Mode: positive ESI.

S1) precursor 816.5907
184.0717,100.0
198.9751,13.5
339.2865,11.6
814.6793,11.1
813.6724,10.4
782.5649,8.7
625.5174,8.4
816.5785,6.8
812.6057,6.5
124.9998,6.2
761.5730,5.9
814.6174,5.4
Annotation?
Best ion formula, uncertain: C46H84NNaO7P+. This ion alone may not settle the call. Retention time: 12.2 min.
Assigned peaks: 816.5785 C46H84NNaO7P+ precursor; 198.9751 C5H5NaO5P+

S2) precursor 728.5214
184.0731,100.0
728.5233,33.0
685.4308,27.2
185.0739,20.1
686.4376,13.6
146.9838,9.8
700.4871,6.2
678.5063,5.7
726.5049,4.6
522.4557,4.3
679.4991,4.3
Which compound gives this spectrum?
C40H75NO8P+; most likely C40H74NO8P as [M+H]+. No structure assigned. Class: Glycerophospholipids. Retention time: 12.3 min.
Assigned peaks: 728.5233 C40H75NO8P+ precursor; 700.4871 C38H71NO8P+; 678.5063 C36H73NO8P+

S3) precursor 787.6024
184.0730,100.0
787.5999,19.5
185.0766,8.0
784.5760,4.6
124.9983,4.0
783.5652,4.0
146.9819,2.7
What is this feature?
Composition C44H85NO8P+; not identified further. The selected precursor is its M+1 isotope peak. Retention time: 12.4 min.

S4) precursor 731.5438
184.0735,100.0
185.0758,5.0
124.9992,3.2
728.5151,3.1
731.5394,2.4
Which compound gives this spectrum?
C40H77NO8P+; most likely C40H76NO8P as [M+H]+. No structure assigned. The selected precursor is its M+1 isotope peak. Retention time: 12.5 min.

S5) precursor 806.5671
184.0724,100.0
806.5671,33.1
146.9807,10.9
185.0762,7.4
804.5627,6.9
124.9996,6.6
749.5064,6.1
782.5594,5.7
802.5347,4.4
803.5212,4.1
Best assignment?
C46H81NO8P+; most likely C46H80NO8P as [M+H]+. No structure assigned. Class: Glycerophospholipids. Retention time: 12.7 min.
Assigned peaks: 749.5064 C43H74O8P+

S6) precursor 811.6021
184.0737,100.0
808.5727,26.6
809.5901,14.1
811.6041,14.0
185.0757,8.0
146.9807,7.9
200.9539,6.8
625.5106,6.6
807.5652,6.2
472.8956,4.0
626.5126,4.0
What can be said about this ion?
Probably PC 38:4, C46H84NO8P, as [M+H]+. The selected precursor is its M+1 isotope peak. Retention time: 12.8 min.

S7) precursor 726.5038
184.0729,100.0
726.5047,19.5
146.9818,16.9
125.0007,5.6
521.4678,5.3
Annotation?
Best ion formula, uncertain: C38H74NNaO8P+. This ion alone may not settle the call. Retention time: 12.8 min.

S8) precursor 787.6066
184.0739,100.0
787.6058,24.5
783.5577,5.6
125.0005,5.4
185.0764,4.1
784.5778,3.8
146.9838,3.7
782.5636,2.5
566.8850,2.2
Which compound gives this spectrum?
Best ion formula, uncertain: C44H85NO8P+. The selected precursor is its M+1 isotope peak. Retention time: 12.9 min.

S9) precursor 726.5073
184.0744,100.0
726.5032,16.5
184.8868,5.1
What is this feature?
Best ion formula, uncertain: C38H74NNaO8P+. This scan alone may not settle the call. Retention time: 12.9 min.

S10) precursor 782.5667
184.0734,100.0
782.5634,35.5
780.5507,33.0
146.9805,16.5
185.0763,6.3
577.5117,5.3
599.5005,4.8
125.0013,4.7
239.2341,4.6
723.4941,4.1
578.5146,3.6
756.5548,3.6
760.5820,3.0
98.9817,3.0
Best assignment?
Best ion formula, uncertain: C44H81NO8P+. Class: Glycerophospholipids. Retention time: 13.0 min.
Assigned peaks: 782.5634 C44H81NO8P+ precursor; 723.4941 C41H72O8P+; 599.5005 C39H67O4+

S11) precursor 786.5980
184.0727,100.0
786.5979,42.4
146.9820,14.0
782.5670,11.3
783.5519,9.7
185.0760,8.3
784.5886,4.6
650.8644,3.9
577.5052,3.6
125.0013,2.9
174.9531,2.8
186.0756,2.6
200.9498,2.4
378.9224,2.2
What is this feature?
Best ion formula, uncertain: C44H85NO8P+. This scan alone may not settle the call. Retention time: 13.1 min.

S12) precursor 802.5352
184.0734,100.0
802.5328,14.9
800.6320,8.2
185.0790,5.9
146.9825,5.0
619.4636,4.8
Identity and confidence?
C46H77NO8P+; most likely C46H76NO8P as [M+H]+. No structure assigned. Retention time: 13.4 min.

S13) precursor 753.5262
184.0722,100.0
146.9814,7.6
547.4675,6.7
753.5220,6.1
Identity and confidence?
Best ion formula, uncertain: C42H75NO8P+. The selected precursor is its M+1 isotope peak. Retention time: 13.5 min.

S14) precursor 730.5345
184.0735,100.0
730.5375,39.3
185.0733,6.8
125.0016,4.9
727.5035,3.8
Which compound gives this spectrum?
Probably PC 32:2, C40H76NO8P, as [M+H]+. Retention time: 13.6 min.

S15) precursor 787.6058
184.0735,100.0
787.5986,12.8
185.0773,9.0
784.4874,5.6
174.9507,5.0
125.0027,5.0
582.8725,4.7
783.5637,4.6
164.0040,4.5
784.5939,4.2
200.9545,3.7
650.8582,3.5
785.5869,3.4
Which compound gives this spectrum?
Composition C44H85NO8P+; not identified further. The selected precursor is its M+1 isotope peak. Retention time: 13.7 min.

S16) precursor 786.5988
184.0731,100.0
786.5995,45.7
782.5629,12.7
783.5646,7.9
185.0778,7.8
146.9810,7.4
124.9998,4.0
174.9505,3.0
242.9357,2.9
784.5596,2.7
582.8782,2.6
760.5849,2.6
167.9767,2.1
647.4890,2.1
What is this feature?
Composition C44H85NO8P+; not identified further. This scan alone may not settle the call. Retention time: 14.1 min.

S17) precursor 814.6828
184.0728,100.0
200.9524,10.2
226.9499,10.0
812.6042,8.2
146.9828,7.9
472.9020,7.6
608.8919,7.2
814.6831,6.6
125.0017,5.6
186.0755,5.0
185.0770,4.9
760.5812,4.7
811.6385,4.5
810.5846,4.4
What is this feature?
Best ion formula, uncertain: C47H94N2O6P+. The selected precursor is its M+1 isotope peak. Retention time: 14.2 min.

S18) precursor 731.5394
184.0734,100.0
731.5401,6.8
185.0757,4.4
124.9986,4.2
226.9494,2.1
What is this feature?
Probably PC 32:2, C40H76NO8P, as [M+H]+. The selected precursor is its M+1 isotope peak. Retention time: 14.2 min.

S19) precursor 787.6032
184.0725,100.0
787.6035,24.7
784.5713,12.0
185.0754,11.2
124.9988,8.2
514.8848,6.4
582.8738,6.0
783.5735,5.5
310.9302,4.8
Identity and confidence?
Composition C44H85NO8P+; not identified further. The selected precursor is its M+1 isotope peak. Retention time: 14.3 min.

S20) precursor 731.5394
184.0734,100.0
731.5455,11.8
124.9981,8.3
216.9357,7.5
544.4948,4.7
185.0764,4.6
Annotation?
Best ion formula, uncertain: C39H76N2O8P+. Retention time: 15.3 min.

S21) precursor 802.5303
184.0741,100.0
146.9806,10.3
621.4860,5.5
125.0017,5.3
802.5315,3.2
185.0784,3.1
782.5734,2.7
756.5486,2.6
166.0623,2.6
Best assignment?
Best ion formula, uncertain: C44H78NNaO8P+. Class: Glycerophospholipids. Retention time: 15.6 min.

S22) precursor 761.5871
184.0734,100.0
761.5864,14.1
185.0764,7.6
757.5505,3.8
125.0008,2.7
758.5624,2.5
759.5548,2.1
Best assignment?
Probably PC 34:1, C42H82NO8P, as [M+H]+. The selected precursor is its M+1 isotope peak. Retention time: 15.7 min.

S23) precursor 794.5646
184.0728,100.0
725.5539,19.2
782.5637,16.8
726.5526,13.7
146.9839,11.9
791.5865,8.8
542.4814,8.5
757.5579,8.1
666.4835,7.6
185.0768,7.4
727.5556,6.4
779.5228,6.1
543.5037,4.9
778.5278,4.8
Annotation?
Best ion formula, uncertain: C45H81NO8P+. Retention time: 15.7 min.
Assigned peaks: 666.4835 C38H69NO6P+

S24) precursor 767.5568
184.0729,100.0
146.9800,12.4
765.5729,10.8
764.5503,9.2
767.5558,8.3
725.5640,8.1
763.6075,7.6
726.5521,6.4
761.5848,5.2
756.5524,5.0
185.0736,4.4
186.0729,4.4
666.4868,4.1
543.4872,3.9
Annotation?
Tentatively the lipid PS 33:0 (C39H76NO10P, [M+NH4]+). Retention time: 15.7 min.

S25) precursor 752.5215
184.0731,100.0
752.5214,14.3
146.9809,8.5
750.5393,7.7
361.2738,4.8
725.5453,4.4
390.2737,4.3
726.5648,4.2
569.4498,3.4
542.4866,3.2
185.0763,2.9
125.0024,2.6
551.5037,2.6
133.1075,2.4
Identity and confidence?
C42H75NO8P+; most likely C42H74NO8P as [M+H]+. No structure assigned. This scan alone may not settle the call. Retention time: 15.7 min.
Assigned peaks: 752.5214 C42H75NO8P+ precursor; 390.2737 C20H41NO4P+; 361.2738 C23H37O3+

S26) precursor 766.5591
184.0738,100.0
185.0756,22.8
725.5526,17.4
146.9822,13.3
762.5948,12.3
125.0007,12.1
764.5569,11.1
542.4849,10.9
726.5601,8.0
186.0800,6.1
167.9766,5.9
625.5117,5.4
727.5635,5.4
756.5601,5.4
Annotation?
C40H81NO10P+; most likely C40H80NO10P as [M+H]+. No structure assigned. This scan alone may not settle the call. Retention time: 15.8 min.
Assigned peaks: 625.5117 C34H74O7P+

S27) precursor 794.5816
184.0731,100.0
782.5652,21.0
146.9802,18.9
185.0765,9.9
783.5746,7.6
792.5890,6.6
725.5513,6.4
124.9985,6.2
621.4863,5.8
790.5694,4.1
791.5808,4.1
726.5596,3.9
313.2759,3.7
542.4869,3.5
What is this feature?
Tentatively the lipid PC 34:1;O2 (C42H82NO10P, [M+H]+). The selected precursor is its M+2 isotope peak. Retention time: 15.8 min.

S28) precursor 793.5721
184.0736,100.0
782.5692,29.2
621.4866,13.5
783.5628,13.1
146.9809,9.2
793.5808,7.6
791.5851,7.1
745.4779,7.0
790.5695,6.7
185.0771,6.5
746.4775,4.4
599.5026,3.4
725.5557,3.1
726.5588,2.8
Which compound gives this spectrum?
Tentatively the lipid PC 34:1;O2 (C42H82NO10P, [M+H]+). The selected precursor is its M+1 isotope peak. Retention time: 15.9 min.

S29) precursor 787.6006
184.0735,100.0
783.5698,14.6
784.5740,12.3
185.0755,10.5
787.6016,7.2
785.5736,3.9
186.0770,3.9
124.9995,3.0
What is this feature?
Composition C44H85NO8P+; not identified further. The selected precursor is its M+1 isotope peak. Retention time: 15.9 min.

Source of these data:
Organism or sample type: Homo sapiens
Instrument: maXis
Study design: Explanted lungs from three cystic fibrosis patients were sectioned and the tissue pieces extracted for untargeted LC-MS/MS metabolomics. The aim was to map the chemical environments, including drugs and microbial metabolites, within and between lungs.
Material: lung tissue
Clinical group: cystic fibrosis
Extract: ethyl acetate:methanol:water 2:2:1
Title: Cystic Fibrosis Human lung tissue
Repository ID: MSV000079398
